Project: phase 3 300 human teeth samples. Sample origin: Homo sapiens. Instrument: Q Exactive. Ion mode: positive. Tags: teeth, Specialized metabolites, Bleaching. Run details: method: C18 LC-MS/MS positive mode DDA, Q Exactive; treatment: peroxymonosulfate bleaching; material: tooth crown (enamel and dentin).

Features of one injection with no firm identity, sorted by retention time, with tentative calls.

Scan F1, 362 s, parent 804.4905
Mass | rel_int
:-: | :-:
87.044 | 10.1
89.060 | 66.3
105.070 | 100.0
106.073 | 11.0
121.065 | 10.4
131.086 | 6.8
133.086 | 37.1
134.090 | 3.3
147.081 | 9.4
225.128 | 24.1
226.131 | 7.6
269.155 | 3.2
Peaks explained: 225.128 C16H17O+, 147.081 C10H11O+, 131.086 C10H11+, 121.065 C8H9O+, 105.070 C8H9+, 87.044 C4H7O2+. C44H70NO12+; most likely C44H66O12 as [M+NH4]+. No structure assigned. Confidence 0.72.

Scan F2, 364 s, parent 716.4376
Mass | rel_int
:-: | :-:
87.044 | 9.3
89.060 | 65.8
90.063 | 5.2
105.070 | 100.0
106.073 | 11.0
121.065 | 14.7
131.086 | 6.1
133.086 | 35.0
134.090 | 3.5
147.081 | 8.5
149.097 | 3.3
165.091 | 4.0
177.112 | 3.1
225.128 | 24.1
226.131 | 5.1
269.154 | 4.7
Main product ions: 225.128 C16H17O+, 105.070 C8H9+. Tentative composition C40H62NO10+. Confidence 0.57.

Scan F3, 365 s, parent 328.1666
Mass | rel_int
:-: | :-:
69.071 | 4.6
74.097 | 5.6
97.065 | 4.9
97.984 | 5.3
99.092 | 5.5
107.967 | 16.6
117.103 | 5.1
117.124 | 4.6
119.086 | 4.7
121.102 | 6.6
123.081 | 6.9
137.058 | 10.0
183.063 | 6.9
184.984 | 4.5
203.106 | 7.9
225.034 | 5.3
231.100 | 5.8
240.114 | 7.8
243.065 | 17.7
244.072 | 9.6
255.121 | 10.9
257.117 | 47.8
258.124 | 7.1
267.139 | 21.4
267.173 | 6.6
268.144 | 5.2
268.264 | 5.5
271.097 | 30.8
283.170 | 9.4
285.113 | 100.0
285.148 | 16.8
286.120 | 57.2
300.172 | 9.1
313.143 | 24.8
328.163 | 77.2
Reads as metal adduct ion. Confidence 0.51.

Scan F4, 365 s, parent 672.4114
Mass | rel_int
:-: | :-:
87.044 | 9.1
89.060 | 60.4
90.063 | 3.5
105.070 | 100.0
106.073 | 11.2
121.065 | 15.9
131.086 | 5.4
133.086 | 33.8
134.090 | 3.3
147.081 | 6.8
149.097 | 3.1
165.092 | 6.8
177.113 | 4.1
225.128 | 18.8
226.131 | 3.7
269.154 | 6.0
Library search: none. Ranked ion formulas (unconfirmed): C38H58NO9+, score 0.57. Under C38H58NO9+: fragments: 225.128 C16H17O+, 165.092 C10H13O2+, 147.081 C10H11O+, 121.065 C8H9O+, 105.070 C8H9+, 87.044 C4H7O2+.

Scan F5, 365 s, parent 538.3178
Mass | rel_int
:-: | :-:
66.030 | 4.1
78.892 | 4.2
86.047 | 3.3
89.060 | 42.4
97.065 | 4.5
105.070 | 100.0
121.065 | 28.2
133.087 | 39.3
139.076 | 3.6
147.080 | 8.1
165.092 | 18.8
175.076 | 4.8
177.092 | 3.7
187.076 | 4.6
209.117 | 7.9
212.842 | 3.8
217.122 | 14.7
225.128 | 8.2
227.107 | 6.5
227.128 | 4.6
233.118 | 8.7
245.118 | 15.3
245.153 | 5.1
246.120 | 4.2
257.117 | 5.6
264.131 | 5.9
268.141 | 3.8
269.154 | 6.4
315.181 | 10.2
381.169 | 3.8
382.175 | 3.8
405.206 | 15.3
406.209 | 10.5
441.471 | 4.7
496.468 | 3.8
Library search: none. No formula scored well. Small ions: 165.092 C10H13O2+, 133.087 C6H13O3+, 121.065 C8H9O+, 105.070 C8H9+, 89.060 C4H9O2+. Possible markers: 133.087 (polyethylene glycol unit), 89.060 (polyethylene glycol unit).

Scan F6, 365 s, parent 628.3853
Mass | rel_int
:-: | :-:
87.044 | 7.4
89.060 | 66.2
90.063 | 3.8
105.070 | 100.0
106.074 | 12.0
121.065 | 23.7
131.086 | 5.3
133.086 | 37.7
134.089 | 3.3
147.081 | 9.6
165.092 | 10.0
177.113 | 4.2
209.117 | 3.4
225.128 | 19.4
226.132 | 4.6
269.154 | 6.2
Tentative composition C36H54NO8+. This scan alone may not settle the call. Confidence 0.76.

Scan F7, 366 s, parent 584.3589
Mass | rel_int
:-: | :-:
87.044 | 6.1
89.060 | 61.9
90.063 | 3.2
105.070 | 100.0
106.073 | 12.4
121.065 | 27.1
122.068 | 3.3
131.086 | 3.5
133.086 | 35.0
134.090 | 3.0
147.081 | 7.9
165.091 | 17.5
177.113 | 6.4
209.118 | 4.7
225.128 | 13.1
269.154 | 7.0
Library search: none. No formula scored well. Small ions: 133.086 C6H13O3+, 121.065 C8H9O+, 105.070 C8H9+, 89.060 C4H9O2+, 87.044 C4H7O2+. Possible markers: 133.086 (polyethylene glycol unit), 89.060 (polyethylene glycol unit).

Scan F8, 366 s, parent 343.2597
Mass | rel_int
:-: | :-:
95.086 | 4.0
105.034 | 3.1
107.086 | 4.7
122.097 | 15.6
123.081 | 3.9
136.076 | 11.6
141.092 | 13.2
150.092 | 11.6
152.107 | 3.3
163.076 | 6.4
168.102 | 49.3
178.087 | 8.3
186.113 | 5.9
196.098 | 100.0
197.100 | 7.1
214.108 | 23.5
Fragment formulas: 214.108 C10H16NO4+, 168.102 C9H14NO2+. C18H35N2O4+; most likely C18H31NO4 as [M+NH4]+. No structure assigned. Confidence 0.98.
